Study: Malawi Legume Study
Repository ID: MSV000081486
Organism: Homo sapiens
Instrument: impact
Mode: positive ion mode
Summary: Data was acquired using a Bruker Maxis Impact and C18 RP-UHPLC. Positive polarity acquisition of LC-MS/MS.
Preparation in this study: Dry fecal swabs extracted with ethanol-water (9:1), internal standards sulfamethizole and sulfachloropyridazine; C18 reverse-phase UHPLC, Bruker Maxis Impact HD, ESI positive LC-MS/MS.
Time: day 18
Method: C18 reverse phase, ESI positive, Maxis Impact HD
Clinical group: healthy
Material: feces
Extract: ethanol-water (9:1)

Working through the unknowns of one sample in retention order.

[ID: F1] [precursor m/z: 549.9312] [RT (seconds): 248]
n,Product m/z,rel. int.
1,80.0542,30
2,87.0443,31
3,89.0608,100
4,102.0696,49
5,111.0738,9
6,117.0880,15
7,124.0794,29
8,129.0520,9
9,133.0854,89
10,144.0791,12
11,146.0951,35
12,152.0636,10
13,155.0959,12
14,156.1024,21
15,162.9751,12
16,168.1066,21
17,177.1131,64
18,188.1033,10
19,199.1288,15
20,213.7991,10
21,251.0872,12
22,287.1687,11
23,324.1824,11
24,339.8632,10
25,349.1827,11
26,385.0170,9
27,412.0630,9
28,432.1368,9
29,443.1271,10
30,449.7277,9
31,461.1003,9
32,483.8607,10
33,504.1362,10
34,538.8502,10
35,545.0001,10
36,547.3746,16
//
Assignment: Fragments with one fitting formula: 89.0608 C4H9O2+, 87.0443 C4H7O2+. Often a marker: 89.0608 (polyethylene glycol unit); isomers are possible. Formula: undetermined. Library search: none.

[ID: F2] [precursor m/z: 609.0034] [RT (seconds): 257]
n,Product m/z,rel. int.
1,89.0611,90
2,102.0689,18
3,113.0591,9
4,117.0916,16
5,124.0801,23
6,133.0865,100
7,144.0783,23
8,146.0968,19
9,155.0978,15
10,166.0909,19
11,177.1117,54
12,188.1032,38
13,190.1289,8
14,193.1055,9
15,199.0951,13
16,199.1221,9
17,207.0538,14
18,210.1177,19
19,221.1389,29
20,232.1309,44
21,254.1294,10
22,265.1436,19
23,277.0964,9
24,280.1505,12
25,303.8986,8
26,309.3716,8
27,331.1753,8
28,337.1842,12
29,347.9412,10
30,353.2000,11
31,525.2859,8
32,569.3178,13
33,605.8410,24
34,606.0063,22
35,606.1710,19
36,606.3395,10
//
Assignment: Fragments with one fitting formula: 146.0968 C10H12N+, 89.0611 C4H9O2+. Often a marker: 89.0611 (polyethylene glycol unit); isomers are possible. Formula: undetermined. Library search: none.

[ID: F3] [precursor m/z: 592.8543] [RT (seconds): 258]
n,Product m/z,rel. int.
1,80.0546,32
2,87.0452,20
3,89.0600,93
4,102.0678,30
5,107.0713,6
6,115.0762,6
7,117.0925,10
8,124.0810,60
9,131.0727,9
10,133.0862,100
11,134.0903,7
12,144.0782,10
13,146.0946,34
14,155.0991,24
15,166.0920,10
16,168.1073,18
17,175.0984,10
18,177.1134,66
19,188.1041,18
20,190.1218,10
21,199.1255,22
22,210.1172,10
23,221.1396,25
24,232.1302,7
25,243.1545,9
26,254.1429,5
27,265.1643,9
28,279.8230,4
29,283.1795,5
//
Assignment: Fragments with one fitting formula: 117.0925 C6H13O2+, 107.0713 C4H11O3+, 89.0600 C4H9O2+, 87.0452 C4H7O2+. Often a marker: 89.0600 (polyethylene glycol unit); isomers are possible. Formula: undetermined. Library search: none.

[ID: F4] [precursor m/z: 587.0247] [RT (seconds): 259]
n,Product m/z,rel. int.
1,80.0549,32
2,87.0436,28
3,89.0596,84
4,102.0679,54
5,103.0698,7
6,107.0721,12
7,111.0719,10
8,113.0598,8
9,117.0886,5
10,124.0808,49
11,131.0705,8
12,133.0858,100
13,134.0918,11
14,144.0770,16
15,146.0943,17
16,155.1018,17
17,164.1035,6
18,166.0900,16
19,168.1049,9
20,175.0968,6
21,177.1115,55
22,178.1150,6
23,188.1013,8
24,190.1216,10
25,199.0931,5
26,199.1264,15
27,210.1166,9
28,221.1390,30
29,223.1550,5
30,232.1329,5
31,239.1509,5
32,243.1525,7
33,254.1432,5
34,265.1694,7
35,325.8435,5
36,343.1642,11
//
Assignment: Fragments with one fitting formula: 89.0596 C4H9O2+, 87.0436 C4H7O2+. Often a marker: 89.0596 (polyethylene glycol unit); isomers are possible. Formula: undetermined. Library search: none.

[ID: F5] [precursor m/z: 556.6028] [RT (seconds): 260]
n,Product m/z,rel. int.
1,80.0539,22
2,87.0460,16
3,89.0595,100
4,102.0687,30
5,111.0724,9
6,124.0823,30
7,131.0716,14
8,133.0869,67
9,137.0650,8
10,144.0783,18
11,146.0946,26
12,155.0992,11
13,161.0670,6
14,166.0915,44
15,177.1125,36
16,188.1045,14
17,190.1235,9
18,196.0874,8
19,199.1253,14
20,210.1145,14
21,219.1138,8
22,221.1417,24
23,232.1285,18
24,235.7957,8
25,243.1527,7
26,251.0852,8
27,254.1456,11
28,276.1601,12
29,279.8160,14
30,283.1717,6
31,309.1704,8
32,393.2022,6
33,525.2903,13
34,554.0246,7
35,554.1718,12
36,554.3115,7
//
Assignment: Fragments with one fitting formula: 131.0716 C6H11O3+, 89.0595 C4H9O2+. Often a marker: 89.0595 (polyethylene glycol unit); isomers are possible. Formula: undetermined. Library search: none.

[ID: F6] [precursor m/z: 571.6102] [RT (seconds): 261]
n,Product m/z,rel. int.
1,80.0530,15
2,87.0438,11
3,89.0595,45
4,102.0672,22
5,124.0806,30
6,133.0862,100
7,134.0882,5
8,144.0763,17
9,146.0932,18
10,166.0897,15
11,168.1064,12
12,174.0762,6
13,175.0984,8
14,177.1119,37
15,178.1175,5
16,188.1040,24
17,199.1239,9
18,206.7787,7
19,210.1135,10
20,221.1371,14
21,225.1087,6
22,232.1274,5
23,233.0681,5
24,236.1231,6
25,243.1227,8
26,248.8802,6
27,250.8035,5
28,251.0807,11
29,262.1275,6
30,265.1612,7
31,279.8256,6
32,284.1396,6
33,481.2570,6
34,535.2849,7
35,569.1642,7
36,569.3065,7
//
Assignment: Fragments with one fitting formula: 144.0763 C5H10N3O2+, 89.0595 C4H9O2+, 87.0438 C4H7O2+. Often a marker: 89.0595 (polyethylene glycol unit); isomers are possible. Formula: undetermined. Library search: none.

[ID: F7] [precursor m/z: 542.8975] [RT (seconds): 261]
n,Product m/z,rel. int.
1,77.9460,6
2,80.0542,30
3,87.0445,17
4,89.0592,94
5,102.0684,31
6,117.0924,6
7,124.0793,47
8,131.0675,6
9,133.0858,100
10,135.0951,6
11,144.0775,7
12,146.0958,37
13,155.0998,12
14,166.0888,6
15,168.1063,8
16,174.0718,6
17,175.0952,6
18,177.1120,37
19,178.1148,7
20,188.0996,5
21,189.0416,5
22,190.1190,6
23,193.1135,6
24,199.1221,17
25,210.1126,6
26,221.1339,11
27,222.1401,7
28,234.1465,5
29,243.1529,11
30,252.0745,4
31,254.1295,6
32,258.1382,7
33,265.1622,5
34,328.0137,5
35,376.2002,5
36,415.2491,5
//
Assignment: Fragments with one fitting formula: 117.0924 C6H13O2+, 89.0592 C4H9O2+, 87.0445 C4H7O2+. Often a marker: 89.0592 (polyethylene glycol unit); isomers are possible. Formula: undetermined. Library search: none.

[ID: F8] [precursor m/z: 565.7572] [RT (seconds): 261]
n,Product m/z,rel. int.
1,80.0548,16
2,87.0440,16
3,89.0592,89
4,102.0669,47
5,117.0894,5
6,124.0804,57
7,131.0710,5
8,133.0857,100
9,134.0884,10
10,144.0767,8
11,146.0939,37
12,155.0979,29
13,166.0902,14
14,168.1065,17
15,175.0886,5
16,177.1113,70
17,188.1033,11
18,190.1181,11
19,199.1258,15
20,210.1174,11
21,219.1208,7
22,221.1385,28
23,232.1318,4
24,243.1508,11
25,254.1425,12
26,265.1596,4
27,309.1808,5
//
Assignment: Fragments with one fitting formula: 144.0767 C5H10N3O2+, 89.0592 C4H9O2+, 87.0440 C4H7O2+. Often a marker: 89.0592 (polyethylene glycol unit); isomers are possible. Formula: undetermined. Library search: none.

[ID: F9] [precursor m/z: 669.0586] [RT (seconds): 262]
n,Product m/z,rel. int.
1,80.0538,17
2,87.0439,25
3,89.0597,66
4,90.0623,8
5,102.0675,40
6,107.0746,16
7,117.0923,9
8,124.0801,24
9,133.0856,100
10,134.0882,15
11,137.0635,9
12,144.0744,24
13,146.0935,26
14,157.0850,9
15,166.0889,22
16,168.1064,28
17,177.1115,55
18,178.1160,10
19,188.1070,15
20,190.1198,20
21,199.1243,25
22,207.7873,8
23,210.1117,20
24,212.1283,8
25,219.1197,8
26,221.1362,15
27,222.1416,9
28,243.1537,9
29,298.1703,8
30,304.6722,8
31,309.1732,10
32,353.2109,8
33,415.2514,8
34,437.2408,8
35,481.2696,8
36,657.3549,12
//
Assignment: Fragments with one fitting formula: 117.0923 C6H13O2+, 89.0597 C4H9O2+, 87.0439 C4H7O2+. Often a marker: 89.0597 (polyethylene glycol unit); isomers are possible. Formula: undetermined. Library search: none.

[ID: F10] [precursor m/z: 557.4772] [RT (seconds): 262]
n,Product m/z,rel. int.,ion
1,80.0536,30,
2,87.0432,11,
3,89.0595,100,
4,102.0672,45,
5,107.0706,5,C4H11O3+
6,115.0735,4,
7,117.0896,6,
8,124.0798,43,
9,131.0641,8,
10,133.0858,71,
11,135.0949,6,
12,137.0641,7,
13,142.0890,4,
14,144.0769,7,
15,146.0938,40,
16,155.0975,19,
17,157.0817,4,
18,164.0986,9,
19,166.0905,5,
20,168.1081,24,
21,169.1114,4,
22,175.0977,9,C8H15O4+
23,177.1116,50,
24,188.1050,19,
25,190.1253,5,
26,199.1256,12,
27,207.7828,8,
28,210.1187,15,
29,221.1321,5,
30,226.1176,4,
31,232.1296,12,
32,243.1519,8,
33,254.1422,4,
34,353.1824,6,
35,552.3470,4,
//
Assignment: Ion formula probably C33H65O6+. Confidence 0.79.

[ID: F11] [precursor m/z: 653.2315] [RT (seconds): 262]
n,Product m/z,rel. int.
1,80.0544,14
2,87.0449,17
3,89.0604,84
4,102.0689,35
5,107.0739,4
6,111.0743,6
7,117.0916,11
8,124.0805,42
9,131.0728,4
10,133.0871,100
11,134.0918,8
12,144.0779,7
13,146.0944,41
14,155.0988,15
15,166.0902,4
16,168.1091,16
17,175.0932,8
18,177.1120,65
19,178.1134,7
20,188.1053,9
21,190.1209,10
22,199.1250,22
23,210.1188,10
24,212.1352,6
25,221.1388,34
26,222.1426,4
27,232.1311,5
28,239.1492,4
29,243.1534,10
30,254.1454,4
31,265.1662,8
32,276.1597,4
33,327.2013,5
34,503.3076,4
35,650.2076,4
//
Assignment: Fragments with one fitting formula: 89.0604 C4H9O2+, 87.0449 C4H7O2+. Often a marker: 89.0604 (polyethylene glycol unit); isomers are possible. Formula: undetermined. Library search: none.

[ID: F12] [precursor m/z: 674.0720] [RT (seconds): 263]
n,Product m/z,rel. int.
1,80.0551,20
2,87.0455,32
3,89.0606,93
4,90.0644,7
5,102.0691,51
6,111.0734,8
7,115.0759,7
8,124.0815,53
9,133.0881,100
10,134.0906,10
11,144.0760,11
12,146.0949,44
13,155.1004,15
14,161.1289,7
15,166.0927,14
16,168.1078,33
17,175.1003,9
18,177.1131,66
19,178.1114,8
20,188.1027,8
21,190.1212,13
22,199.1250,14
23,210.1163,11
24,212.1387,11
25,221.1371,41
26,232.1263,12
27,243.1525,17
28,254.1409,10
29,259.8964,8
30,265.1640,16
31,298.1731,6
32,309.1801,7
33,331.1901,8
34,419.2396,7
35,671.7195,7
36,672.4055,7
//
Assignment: Fragments with one fitting formula: 89.0606 C4H9O2+, 87.0455 C4H7O2+. Often a marker: 89.0606 (polyethylene glycol unit); isomers are possible. Formula: undetermined. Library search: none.

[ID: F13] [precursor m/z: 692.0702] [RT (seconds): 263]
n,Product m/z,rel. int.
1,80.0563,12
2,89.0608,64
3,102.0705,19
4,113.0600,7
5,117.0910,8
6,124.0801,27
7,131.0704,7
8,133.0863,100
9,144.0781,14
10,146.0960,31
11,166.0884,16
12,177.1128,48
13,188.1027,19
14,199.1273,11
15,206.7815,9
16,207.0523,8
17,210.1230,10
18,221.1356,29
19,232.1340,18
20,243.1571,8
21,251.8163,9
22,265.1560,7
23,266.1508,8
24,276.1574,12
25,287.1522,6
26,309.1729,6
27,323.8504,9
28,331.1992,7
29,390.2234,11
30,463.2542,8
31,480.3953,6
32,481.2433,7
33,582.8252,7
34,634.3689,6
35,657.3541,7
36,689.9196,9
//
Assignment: Fragments with one fitting formula: 166.0884 C9H12NO2+, 89.0608 C4H9O2+. Often a marker: 89.0608 (polyethylene glycol unit); isomers are possible. Formula: undetermined. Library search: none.

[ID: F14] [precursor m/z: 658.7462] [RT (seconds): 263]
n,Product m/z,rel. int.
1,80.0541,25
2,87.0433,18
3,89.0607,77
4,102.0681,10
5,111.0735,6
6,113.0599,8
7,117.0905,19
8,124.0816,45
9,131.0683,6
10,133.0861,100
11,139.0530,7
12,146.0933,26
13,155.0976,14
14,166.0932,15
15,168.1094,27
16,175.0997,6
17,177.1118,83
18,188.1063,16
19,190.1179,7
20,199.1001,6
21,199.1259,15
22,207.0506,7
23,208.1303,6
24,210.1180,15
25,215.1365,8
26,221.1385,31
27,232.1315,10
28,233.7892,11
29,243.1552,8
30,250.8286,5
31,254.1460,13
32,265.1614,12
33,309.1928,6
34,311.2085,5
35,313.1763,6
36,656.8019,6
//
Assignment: Fragments with one fitting formula: 89.0607 C4H9O2+, 87.0433 C4H7O2+. Often a marker: 89.0607 (polyethylene glycol unit); isomers are possible. Formula: undetermined. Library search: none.

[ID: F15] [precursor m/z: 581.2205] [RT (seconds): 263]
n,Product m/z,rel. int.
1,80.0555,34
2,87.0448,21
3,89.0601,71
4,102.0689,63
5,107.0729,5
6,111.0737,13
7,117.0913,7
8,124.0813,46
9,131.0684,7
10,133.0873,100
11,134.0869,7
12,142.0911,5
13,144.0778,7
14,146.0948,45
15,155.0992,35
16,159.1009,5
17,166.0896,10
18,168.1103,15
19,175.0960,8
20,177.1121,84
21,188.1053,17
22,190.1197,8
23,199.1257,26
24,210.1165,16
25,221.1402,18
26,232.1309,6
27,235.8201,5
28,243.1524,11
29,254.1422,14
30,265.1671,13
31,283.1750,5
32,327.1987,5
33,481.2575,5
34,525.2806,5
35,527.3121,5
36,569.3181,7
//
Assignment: Fragments with one fitting formula: 133.0873 C6H13O3+, 89.0601 C4H9O2+, 87.0448 C4H7O2+. Often a marker: 133.0873 (polyethylene glycol unit), 89.0601 (polyethylene glycol unit); isomers are possible. Formula: undetermined. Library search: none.

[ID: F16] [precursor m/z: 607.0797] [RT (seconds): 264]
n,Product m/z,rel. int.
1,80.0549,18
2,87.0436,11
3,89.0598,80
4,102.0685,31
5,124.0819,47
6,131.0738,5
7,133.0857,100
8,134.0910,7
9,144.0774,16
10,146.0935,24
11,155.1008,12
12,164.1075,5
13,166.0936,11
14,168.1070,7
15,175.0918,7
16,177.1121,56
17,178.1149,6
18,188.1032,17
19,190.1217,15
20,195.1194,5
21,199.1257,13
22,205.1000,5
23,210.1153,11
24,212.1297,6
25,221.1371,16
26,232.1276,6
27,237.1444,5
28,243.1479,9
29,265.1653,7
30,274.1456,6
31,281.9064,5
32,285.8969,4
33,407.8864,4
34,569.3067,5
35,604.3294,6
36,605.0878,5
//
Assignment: Fragments with one fitting formula: 89.0598 C4H9O2+, 87.0436 C4H7O2+. Often a marker: 89.0598 (polyethylene glycol unit); isomers are possible. Formula: undetermined. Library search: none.
